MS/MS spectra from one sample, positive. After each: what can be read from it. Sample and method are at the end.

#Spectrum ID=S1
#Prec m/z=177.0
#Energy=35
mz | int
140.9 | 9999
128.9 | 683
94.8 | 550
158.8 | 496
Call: Tentative composition C6H9O6+. The call may need more than this one scan. Retention 19.0 min.

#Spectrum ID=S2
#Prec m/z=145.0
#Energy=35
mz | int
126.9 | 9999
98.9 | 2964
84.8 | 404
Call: Tentative composition C6H9O4+. The call may need more than this one scan. Retention 19.5 min.

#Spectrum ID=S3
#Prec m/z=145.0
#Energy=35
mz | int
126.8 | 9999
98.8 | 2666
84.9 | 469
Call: Tentative composition C6H9O4+. The call may need more than this one scan. Retention 19.9 min.

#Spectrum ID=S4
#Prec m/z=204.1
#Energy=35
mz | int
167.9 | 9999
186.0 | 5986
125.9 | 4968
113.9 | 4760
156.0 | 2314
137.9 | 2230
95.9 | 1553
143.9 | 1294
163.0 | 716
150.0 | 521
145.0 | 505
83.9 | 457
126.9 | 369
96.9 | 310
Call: Tentative composition C8H14NO5+. The call may need more than this one scan. Retention 19.9 min.

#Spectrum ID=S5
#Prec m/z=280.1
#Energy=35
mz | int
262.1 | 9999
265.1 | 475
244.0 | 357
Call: Tentative composition C11H22NO7+. The call may need more than this one scan. Retention 20.2 min.

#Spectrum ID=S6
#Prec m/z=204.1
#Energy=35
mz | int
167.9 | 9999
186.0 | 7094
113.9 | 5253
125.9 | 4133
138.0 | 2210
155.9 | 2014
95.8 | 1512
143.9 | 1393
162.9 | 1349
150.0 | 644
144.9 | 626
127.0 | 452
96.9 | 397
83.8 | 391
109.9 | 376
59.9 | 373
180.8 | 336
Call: Tentative composition C8H14NO5+. The call may need more than this one scan. Retention 22.1 min.

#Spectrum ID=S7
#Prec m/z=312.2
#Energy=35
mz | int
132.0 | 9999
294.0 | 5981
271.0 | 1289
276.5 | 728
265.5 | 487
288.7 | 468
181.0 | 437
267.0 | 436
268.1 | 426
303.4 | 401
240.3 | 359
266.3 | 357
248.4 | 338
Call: Tentative composition C12H26NO8+. The call may need more than this one scan. Retention 22.3 min.

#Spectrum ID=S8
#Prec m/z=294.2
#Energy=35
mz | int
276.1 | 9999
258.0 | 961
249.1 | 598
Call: Tentative composition C12H24NO7+. The call may need more than this one scan. Retention 22.3 min.

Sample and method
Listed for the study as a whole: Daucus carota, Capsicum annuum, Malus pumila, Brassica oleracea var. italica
MS platform: LTQ-FT (Thermo Fisher Scientific)
This injection: isolate: KDRI2022_SE62_KP008; tissue: fruit; organism: Capsicum annuum
Project: LC-MS analysis of 15 vegetables and fruits
Repository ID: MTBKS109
